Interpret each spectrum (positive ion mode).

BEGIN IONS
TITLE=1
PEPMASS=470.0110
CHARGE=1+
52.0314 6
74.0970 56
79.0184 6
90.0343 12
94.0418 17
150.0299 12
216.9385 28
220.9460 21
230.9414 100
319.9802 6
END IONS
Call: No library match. Formula: undetermined. By mass alone: 150.0299 C6H4N3O2+, 90.0343 C6H4N+, 79.0184 C5H3O+, 74.0970 C4H12N+. Retention 6.5 min.

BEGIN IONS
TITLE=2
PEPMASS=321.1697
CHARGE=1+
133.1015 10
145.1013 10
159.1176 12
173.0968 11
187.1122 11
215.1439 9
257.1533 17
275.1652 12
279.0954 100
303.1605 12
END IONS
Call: C18H25O5+; most likely C18H24O5 as [M+H]+. No structure assigned. Retention 6.4 min.

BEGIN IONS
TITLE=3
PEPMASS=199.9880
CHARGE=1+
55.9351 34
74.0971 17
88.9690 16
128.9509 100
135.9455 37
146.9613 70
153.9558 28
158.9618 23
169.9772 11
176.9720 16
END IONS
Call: Reads as inorganic or metal-containing ion. Retention 7.1 min.

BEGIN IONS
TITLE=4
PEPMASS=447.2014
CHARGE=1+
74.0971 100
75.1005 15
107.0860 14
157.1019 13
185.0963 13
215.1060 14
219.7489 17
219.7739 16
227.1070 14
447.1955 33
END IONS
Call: Best ion formula, uncertain: C24H31O8+. Retention 6.2 min.

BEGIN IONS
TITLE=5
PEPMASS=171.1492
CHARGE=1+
55.0548 10 C4H7+
72.0450 86 C3H6NO+
83.0860 24 C6H11+
89.0714 100 C3H9N2O+
89.9403 10
130.9664 11
143.0859 9
148.9772 34
156.0936 16
171.1492 80 C9H19N2O+ (precursor)
END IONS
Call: Tentatively 3-Cyclohexyl-1,1-dimethylurea, CN(C)C(=O)NC1CCCCC1 (C9H18N2O, [M+H]+). Retention 6.6 min.
Ranked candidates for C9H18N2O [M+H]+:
3-Cyclohexyl-1,1-dimethylurea, CN(C)C(=O)NC1CCCCC1: 55%
not listed: 45%

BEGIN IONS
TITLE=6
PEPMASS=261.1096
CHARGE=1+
145.1007 14 C11H13+
159.0808 12 C11H11O+
159.1173 10 C12H15+
173.0964 12 C12H13O+
187.1124 12 C13H15O+
201.1275 17
215.1068 11
215.1431 16
218.1841 12
261.1106 100 C13H18NaO4+ (precursor)
END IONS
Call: C13H18NaO4+; most likely C13H18O4 as [M+Na]+. No structure assigned. Retention 6.7 min.

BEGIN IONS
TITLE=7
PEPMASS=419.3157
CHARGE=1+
57.0706 63 C4H9+
71.0862 100 C5H11+
74.0970 59
85.1017 63 C6H13+
107.0858 12 C8H11+
145.1014 12 C11H13+
149.0236 75 C8H5O3+
171.1174 14 C13H15+
173.0967 13 C12H13O+
201.0895 11
END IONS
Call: C26H43O4+; most likely C26H42O4 as [M+H]+. No structure assigned. Likely class: Benzene and substituted derivatives. Retention 6.6 min.
Ranked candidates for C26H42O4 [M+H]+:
Maxacalcitol, C=C1C(=CC=C2CCCC3(C)C2CCC3C(C)OCCC(C)(C)O)CC(O)CC1O: 21%
Diisononyl phthalate, CC(C)CCCCCCOC(=O)c1ccccc1C(=O)OCCCCCCC(C)C: 9%
Octyl decyl phthalate, CCCCCCCCCCOC(=O)c1ccccc1C(=O)OCCCCCCCC: 7%
not listed: 63%

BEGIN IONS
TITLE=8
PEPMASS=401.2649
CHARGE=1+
74.0970 96 C4H12N+
100.1125 43 C6H14N+
111.0445 21 C6H7O2+
114.0916 18 C6H12NO+
119.0861 12 C9H11+
123.0803 13 C8H11O+
157.1013 13 C12H13+
182.1542 27 C11H20NO+
210.1489 100 C12H20NO2+
242.1749 38 C13H24NO3+
END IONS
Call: Best ion formula, uncertain: C20H37N2O6+. Retention 5.7 min.
Ranked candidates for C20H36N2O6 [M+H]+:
CCC(CC)C(NC(C)=O)C1C(NC(=O)OC(C)(C)C)CC(C(=O)OC)C1O: 38%
not listed: 62%

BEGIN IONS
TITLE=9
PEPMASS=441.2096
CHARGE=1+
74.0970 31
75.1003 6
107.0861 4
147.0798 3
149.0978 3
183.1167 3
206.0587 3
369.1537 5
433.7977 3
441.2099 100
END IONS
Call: Composition C20H34NaO9+; not identified further. This ion alone may not settle the call. Retention 6.8 min.

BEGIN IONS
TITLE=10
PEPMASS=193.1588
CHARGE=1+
95.0860 6 C7H11+
109.1016 17 C8H13+
119.0858 8 C9H11+
121.1016 6 C9H13+
133.1013 5 C10H13+
135.1169 12 C10H15+
137.0961 72 C9H13O+
151.1116 10 C10H15O+
175.1481 17 C13H19+
193.1587 100 C13H21O+ (precursor)
END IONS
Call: C13H21O+; most likely C13H20O as [M+H]+. No structure assigned. Retention 6.6 min.
Ranked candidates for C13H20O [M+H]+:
Ionone, CC(=O)C=CC1C(C)=CCCC1(C)C: 42%
3,5,5-trimethyl-6-(2-methylprop-1-enyl)cyclohex-3-en-1-one, CC(C)=CC1C(=O)CC(C)=CC1(C)C: 4%
not listed: 54%

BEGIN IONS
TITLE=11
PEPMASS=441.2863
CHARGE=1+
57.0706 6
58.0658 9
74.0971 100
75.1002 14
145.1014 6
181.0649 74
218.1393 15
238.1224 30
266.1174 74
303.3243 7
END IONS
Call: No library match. Formula: undetermined. By mass alone: 145.1014 C11H13+, 74.0971 C4H12N+, 58.0658 C3H8N+. Retention 6.1 min.

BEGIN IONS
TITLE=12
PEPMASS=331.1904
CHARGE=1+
107.0858 22 C8H11+
157.1012 30 C12H13+
197.1328 15 C15H17+
199.1481 20 C15H19+
225.1272 17 C16H17O+
267.1740 19
285.1486 18 C18H21O3+
285.1848 44
313.1797 100
331.1916 30 C20H27O4+ (precursor)
END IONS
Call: Composition C20H27O4+; not identified further. Retention 6.5 min.

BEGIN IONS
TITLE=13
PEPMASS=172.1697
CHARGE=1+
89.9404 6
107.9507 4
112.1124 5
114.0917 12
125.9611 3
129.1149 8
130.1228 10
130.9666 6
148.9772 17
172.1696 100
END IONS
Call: Composition C10H22NO+; not identified further. Retention 6.3 min.

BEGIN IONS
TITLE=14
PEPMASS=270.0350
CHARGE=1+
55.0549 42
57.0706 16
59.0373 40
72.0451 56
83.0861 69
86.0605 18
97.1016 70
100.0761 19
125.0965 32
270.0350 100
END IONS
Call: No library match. Formula: undetermined. By mass alone: 72.0451 C3H6NO+. Retention 6.9 min.

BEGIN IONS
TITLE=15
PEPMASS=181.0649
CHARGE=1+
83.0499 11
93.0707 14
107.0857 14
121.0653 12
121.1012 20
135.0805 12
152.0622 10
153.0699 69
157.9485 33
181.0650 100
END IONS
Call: Best ion formula, uncertain: C13H9O+. This scan alone may not settle the call. Retention 5.7 min.

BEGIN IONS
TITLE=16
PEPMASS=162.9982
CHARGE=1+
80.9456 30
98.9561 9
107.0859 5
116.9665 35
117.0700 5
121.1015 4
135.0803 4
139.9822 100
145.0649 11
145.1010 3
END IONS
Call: Reads as inorganic or metal-containing ion. Retention 6.5 min.

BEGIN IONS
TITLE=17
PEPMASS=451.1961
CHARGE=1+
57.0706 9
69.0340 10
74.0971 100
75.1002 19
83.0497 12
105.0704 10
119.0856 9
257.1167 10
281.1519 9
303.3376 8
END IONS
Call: Best ion formula, uncertain: C23H31O9+. This ion alone may not settle the call. Much of the strong signal is not assigned to this ion. Retention 5.7 min.

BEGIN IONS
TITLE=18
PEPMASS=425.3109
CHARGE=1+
57.0344 8 C3H5O+
57.0706 3
59.0499 100 C3H7O+
74.0970 33
75.1005 5
109.0654 4
117.0913 18 C6H13O2+
END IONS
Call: Tentatively CC(O)COCC(C)OCC(C)OCC(C)OCC(C)OCC(C)OCC(C)O or a related isomer (C21H44O8, [M+H]+). Likely class: Organooxygen compounds. Retention 6.2 min.
Ranked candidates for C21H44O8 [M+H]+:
PPG (7), CC(O)COC(C)COC(C)COC(C)COC(C)COC(C)COC(C)CO: 30%
CC(O)COCC(C)OCC(C)OCC(C)OCC(C)OCC(C)OCC(C)O: 4%
not listed: 66%

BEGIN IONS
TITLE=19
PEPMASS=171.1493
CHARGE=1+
55.0549 10 C4H7+
72.0451 90 C3H6NO+
83.0861 27 C6H11+
89.0715 100 C3H9N2O+
89.9405 10
130.9664 11
143.0856 13
148.9771 34
156.0936 21
171.1493 92 C9H19N2O+ (precursor)
END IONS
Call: Tentatively 3-Cyclohexyl-1,1-dimethylurea, CN(C)C(=O)NC1CCCCC1 (C9H18N2O, [M+H]+). Retention 6.3 min.
Ranked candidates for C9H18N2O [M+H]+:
3-Cyclohexyl-1,1-dimethylurea, CN(C)C(=O)NC1CCCCC1: 55%
not listed: 45%

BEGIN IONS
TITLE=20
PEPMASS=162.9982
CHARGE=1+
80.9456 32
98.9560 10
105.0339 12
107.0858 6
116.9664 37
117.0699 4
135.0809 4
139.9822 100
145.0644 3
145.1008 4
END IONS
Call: Reads as inorganic or metal-containing ion. This scan alone may not settle the call. Retention 7.1 min.

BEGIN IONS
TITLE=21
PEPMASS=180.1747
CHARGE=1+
55.0551 8 C4H7+
79.0549 8 C6H7+
81.0703 11 C6H9+
95.0858 11 C7H11+
96.0807 9 C6H10N+
107.0857 9 C8H11+
110.0965 8 C7H12N+
121.1012 10 C9H13+
157.9484 18
180.1749 100 C12H22N+ (precursor)
END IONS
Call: Composition C12H22N+; not identified further. May be an in-source fragment. Retention 6.8 min.

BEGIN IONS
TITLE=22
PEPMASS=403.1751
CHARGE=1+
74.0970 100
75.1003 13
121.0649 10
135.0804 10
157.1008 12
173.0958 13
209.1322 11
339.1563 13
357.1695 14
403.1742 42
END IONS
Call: Composition C22H27O7+; not identified further. Retention 6.5 min.

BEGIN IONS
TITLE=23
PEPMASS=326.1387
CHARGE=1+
71.0498 17 C4H7O+
105.0339 28 C7H5O+
133.0523 50 C8H7NO+•
167.0856 100 C13H11+
195.0806 42 C14H11O+
210.0914 30 C14H12NO+
211.0755 34 C14H11O2+
238.0863 89 C15H12NO2+
239.0703 71 C15H11O3+
256.0967 58
END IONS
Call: C19H20NO4+; most likely C19H19NO4 as [M+H]+. No structure assigned. Retention 7.0 min.

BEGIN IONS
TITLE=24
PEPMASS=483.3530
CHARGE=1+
57.0341 5 C3H5O+
59.0499 100 C3H7O+
74.0970 39
75.1004 6
117.0915 19 C6H13O2+
END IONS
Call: [M+H]+ of C24H50O9; probably PPG (8), CC(O)COC(C)COC(C)COC(C)COC(C)COC(C)COC(C)COC(C)CO or a near isomer. Likely class: Organooxygen compounds. Retention 7.0 min.
Ranked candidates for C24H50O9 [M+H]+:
PPG (8), CC(O)COC(C)COC(C)COC(C)COC(C)COC(C)COC(C)COC(C)CO: 43%
CC(O)COC(C)COC(C)COC(C)COCC(C)OCC(C)OCC(C)OCC(C)O: 6%
not listed: 51%

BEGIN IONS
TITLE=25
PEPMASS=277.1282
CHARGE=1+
105.0185 7 C3H5O4+
115.0392 7 C5H7O3+
129.0185 12 C5H5O4+
133.0496 26 C5H9O4+
139.0025 5
157.0496 100 C7H9O4+
157.1009 6
159.1173 6
171.1163 5
231.1386 8
END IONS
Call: Tentatively Triethyl citrate, CCOC(=O)CC(O)(CC(=O)OCC)C(=O)OCC (C12H20O7, [M+H]+). Retention 6.0 min.
Ranked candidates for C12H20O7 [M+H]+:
Triethyl citrate, CCOC(=O)CC(O)(CC(=O)OCC)C(=O)OCC: 62%
not listed: 38%

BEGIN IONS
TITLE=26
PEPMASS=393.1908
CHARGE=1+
74.0969 100
105.0703 31 C8H9+
123.0806 33 C8H11O+
157.1006 33
185.0969 30 C13H13O+
199.1115 33 C14H15O+
213.1272 31 C15H17O+
218.0981 48
255.1379 32 C17H19O2+
269.1175 31
END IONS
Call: Best ion formula, uncertain: C21H29O7+. Retention 6.1 min.

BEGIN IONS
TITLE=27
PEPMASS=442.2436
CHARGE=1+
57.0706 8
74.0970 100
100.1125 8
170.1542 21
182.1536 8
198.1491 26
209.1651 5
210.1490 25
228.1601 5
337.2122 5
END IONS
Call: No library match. Formula: undetermined. By mass alone: 170.1542 C10H20NO+, 100.1125 C6H14N+, 74.0970 C4H12N+. Retention 5.8 min.

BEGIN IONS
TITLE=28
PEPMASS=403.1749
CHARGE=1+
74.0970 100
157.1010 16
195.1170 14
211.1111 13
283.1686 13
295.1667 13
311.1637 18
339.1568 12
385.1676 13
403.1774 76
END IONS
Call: Composition C22H27O7+; not identified further. Retention 5.9 min.

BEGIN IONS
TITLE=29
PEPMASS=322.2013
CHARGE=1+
58.0659 9 C3H8N+
69.0341 9 C4H5O+
74.0971 25 C4H12N+
121.0653 20 C8H9O+
124.0759 18 C7H10NO+
276.1664 8
303.3131 12
303.3474 10
304.1902 40
322.2026 100 C18H28NO4+ (precursor)
END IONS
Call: Composition C18H28NO4+; not identified further. Retention 6.3 min.
Ranked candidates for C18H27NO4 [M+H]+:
10-[2-(4-hydroxyphenyl)ethylamino]-10-oxodecanoic acid, O=C(O)CCCCCCCCC(=O)NCCc1ccc(O)cc1 (in silico): 8%
2-[6-(4-methoxyphenyl)hexanoylamino]-3-methylbutanoic acid, COc1ccc(CCCCCC(=O)NC(C(=O)O)C(C)C)cc1: 4%
not listed: 88%

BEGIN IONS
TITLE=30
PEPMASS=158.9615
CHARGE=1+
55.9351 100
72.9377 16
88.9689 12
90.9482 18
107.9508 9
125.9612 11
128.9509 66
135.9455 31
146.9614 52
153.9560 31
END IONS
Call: Reads as inorganic or metal-containing ion. Retention 7.0 min.

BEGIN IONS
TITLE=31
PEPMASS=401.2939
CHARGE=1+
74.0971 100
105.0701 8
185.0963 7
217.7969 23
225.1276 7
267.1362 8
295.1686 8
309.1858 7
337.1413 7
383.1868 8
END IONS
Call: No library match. Formula: undetermined. By mass alone: 105.0701 C8H9+, 74.0971 C4H12N+. Retention 6.7 min.

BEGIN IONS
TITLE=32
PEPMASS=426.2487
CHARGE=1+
57.0705 11 C4H9+
74.0970 100 C4H12N+
81.0702 4 C6H9+
88.0395 5 C3H6NO2+
93.0704 4
95.0860 4 C7H11+
107.0854 4 C8H11+
109.1011 4 C8H13+
137.0964 7 C9H13O+
366.3009 4
END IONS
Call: Best ion formula, uncertain: C22H36NO7+. Retention 6.5 min.

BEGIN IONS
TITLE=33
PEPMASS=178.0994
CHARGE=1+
55.0549 52 C4H7+
57.0706 28 C4H9+
83.0861 85 C6H11+
86.0606 17 C4H8NO+
97.1016 82 C7H13+
100.0761 12 C5H10NO+
100.1125 15 C6H14N+
107.0859 12
125.0963 34
178.0993 100 C8H17ClNO+ (precursor)
END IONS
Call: C8H17ClNO+; most likely C8H16ClNO as [M+H]+. No structure assigned. Retention 5.8 min.
Ranked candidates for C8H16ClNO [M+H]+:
8-chlorooctanamide, NC(=O)CCCCCCCCl: 34%
3-chlorooctanamide, CCCCCC(Cl)CC(N)=O: 6%
not listed: 60%

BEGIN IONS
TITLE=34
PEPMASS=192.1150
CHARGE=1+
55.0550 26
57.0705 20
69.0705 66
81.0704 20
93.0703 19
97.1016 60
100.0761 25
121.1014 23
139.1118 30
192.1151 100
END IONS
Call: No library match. Formula: undetermined. By mass alone: 139.1118 C9H15O+, 121.1014 C9H13+, 100.0761 C5H10NO+, 97.1016 C7H13+, 93.0703 C7H9+, 81.0704 C6H9+, 69.0705 C5H9+, 57.0705 C4H9+. Retention 6.9 min.

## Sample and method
Source given for the study: environmental samples
Acquired on: Q Exactive HF
Preparation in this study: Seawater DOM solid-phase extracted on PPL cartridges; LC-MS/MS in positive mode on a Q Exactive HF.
Setting: ocean cast 67
Material: seawater dissolved organic matter
Extract: PPL solid-phase extraction
Method: LC-MS/MS positive mode, Q Exactive HF
Dataset: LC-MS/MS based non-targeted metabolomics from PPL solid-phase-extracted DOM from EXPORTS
Tags: DOM, LC-MS/MS
